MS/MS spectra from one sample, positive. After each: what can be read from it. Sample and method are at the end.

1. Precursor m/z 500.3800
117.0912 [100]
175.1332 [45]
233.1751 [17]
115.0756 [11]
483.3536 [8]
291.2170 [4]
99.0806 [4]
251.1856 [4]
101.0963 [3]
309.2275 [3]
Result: Likely PPG (8), CC(O)COC(C)COC(C)COC(C)COC(C)COC(C)COC(C)COC(C)CO (C24H50O9, [M+NH4]+). Likely class: Organooxygen compounds. Elutes at 7.9 min.
Possible structures for C24H50O9 [M+NH4]+ (probability): PPG (8), CC(O)COC(C)COC(C)COC(C)COC(C)COC(C)COC(C)COC(C)CO 0.77; OCCCOCCCOCCCOCCCOCCCOCCCOCCCOCCCO 0.05; CC(O)COC(C)COC(C)COC(C)COCC(C)OCC(C)OCC(C)OCC(C)O 0.04; something else 0.14

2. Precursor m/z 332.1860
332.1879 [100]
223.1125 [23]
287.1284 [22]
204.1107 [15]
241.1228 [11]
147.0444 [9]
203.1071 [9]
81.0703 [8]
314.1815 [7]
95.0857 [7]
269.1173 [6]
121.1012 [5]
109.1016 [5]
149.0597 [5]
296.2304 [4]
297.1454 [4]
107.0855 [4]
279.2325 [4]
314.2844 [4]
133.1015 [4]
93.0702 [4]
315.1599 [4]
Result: Neutral losses: NH3 to 315.1599, C2H7N to 287.1284, C3H9NO2 to 241.1228. Fragment formulas: 287.1284 C17H19O4+, 241.1228 C16H17O2+, 223.1125 C16H15O+, 203.1071 C13H15O2+, 147.0444 C9H7O2+, 81.0703 C6H9+. Likely formula C19H22O4 ([M+NH4]+, ion C19H26NO4+). Elutes at 8.2 min.

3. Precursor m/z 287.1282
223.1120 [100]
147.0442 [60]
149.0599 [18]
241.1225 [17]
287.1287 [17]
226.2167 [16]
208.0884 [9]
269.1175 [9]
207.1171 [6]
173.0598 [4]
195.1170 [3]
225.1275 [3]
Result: Neutral losses: CH2O2 to 241.1225, CH2O2 + H2O to 223.1120. Tentative composition C17H19O4+. This scan alone may not settle the call. Elutes at 8.2 min.

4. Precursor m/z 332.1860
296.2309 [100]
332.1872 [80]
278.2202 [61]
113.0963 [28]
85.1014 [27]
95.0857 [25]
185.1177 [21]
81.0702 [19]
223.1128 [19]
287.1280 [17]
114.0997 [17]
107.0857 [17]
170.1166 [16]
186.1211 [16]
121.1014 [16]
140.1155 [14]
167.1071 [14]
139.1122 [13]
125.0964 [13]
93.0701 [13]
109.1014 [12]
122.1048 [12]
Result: Neutral losses: C2H7N to 287.1280. Tentative composition C19H26NO4+. Elutes at 8.4 min.

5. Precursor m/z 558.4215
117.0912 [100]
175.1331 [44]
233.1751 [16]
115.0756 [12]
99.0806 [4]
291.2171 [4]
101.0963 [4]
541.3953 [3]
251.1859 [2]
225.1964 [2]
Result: [M+NH4]+ of C27H56O10; best candidate, uncertain: PPG (9), CC(O)COC(C)COC(C)COC(C)COC(C)COC(C)COC(C)COC(C)COC(C)CO. Likely class: Organooxygen compounds. Elutes at 8.6 min.
Possible structures for C27H56O10 [M+NH4]+ (probability): PPG (9), CC(O)COC(C)COC(C)COC(C)COC(C)COC(C)COC(C)COC(C)COC(C)CO 0.67; something else 0.33

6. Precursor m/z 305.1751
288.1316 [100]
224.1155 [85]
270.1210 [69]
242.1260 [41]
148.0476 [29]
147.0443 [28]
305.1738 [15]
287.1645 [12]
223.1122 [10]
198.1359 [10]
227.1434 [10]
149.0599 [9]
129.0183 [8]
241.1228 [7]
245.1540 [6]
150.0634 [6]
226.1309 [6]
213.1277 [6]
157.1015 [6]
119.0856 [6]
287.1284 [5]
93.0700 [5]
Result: Neutral losses: H2O to 287.1645. The ion is C18H25O4+. This scan alone may not settle the call. Much of the strong signal is not assigned to this ion. Elutes at 7.8 min.

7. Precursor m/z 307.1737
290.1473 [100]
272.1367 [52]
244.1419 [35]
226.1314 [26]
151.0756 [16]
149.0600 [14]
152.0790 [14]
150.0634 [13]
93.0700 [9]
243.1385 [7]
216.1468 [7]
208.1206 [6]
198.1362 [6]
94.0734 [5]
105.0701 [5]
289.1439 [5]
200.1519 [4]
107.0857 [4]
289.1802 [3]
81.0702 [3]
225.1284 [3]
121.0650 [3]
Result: Neutral losses: NH3 to 290.1473, H2O + NH3 to 272.1367. Tentative composition C17H24NO4+. What was isolated is the M+1 isotope of that ion. Elutes at 7.8 min.

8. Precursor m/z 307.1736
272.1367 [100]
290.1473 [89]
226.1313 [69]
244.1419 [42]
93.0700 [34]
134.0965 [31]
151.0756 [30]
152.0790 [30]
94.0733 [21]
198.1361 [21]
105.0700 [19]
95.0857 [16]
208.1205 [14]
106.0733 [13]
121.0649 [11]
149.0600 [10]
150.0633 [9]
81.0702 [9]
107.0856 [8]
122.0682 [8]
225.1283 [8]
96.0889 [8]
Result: Neutral losses: NH3 to 290.1473, H2O + NH3 to 272.1367. Fragments with one fitting formula: 151.0756 C9H11O2+, 134.0965 C9H12N+, 121.0649 C8H9O+, 107.0856 C8H11+, 105.0700 C8H9+, 95.0857 C7H11+, 93.0700 C7H9+, 81.0702 C6H9+. Ranked ion formulas (unconfirmed): C13H24N4NaO3+ 0.33. Elutes at 8.2 min.

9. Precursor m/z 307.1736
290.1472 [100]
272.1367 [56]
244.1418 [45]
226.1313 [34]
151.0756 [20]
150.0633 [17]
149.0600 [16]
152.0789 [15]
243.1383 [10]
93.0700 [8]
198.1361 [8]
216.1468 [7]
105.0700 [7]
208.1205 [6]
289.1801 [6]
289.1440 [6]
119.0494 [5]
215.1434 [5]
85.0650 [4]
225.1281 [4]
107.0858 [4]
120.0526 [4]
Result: Neutral losses: NH3 to 290.1472, H2O + NH3 to 272.1367. Fragments with one fitting formula: 151.0756 C9H11O2+, 105.0700 C8H9+, 93.0700 C7H9+. Ranked ion formulas (unconfirmed): C13H24N4NaO3+ 0.30. Elutes at 7.7 min.

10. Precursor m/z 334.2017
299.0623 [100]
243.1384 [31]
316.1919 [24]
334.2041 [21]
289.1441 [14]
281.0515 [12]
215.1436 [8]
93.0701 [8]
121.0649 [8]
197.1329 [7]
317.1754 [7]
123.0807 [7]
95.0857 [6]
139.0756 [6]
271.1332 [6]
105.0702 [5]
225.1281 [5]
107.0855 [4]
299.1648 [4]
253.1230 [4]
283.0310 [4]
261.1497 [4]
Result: Neutral losses: H2O to 316.1919, C2H7N to 289.1441, C3H9NO2 to 243.1384. Fragments with one fitting formula: 139.0756 C8H11O2+, 123.0807 C8H11O+, 121.0649 C8H9O+, 105.0702 C8H9+, 95.0857 C7H11+, 93.0701 C7H9+. Elutes at 8.1 min.

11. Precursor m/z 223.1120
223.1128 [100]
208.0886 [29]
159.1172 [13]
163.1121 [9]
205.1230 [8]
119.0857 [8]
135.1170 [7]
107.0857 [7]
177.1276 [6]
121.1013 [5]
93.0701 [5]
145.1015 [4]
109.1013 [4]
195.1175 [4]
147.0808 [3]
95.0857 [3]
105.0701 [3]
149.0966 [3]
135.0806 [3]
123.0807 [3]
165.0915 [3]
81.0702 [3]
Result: Neutral losses: CO to 195.1175. The ion is C16H15O+. Elutes at 7.6 min.

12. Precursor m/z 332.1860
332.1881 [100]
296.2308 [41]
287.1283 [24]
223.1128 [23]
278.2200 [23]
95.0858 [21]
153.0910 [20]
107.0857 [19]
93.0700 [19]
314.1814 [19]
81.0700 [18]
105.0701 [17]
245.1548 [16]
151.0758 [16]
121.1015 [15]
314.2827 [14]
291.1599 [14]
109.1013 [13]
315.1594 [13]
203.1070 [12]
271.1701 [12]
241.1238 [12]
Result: Neutral losses: NH3 to 315.1594, C2H7N to 287.1283. The ion is C19H26NO4+. Elutes at 8.2 min.

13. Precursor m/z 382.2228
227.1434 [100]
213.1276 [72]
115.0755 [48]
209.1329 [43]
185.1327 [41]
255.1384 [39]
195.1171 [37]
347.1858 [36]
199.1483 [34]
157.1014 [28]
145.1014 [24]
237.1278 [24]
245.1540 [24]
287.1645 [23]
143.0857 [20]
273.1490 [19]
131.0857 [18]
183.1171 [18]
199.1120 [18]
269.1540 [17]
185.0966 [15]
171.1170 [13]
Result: Neutral losses: H2O + NH3 to 347.1858. Fragment formulas: 209.1329 C16H17+, 185.1327 C14H17+, 115.0755 C6H11O2+. Likely formula C20H28O6 ([M+NH4]+, ion C20H32NO6+). Elutes at 8.0 min.

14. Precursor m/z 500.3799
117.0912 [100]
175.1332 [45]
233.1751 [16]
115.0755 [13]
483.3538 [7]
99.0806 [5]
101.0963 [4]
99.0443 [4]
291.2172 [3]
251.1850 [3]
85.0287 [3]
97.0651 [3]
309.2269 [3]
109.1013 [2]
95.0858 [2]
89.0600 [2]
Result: Main product ions: 233.1751 C12H25O4+, 175.1332 C9H19O3+, 117.0912 C6H13O2+. Likely PPG (8), CC(O)COC(C)COC(C)COC(C)COC(C)COC(C)COC(C)COC(C)CO (C24H50O9, [M+NH4]+). Likely class: Organooxygen compounds. Elutes at 7.8 min.
Possible structures for C24H50O9 [M+NH4]+ (probability): PPG (8), CC(O)COC(C)COC(C)COC(C)COC(C)COC(C)COC(C)COC(C)CO 0.75; OCCCOCCCOCCCOCCCOCCCOCCCOCCCOCCCO 0.05; CC(O)COC(C)COC(C)COC(C)COCC(C)OCC(C)OCC(C)OCC(C)O 0.04; something else 0.16

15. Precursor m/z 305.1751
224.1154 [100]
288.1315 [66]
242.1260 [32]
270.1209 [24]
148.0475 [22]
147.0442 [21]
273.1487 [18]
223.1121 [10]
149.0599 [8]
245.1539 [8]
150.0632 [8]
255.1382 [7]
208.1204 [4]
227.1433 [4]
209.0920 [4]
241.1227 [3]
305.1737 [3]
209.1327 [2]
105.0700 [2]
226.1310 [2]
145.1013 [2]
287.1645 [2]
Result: Neutral losses: CH4O to 273.1487. The ion is C18H25O4+. This scan alone may not settle the call. Much of the strong signal is not assigned to this ion. Elutes at 8.2 min.

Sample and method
Source given for the study: environmental samples
Mass spectrometer: Q Exactive
Preparation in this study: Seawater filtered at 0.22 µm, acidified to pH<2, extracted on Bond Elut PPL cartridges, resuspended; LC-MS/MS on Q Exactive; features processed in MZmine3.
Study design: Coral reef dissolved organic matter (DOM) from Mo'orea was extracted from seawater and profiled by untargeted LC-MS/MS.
Method: Q Exactive LC-MS/MS, PPL extract
Setting: coral reef, Mo'orea
Material: seawater DOM (PPL extract)
Data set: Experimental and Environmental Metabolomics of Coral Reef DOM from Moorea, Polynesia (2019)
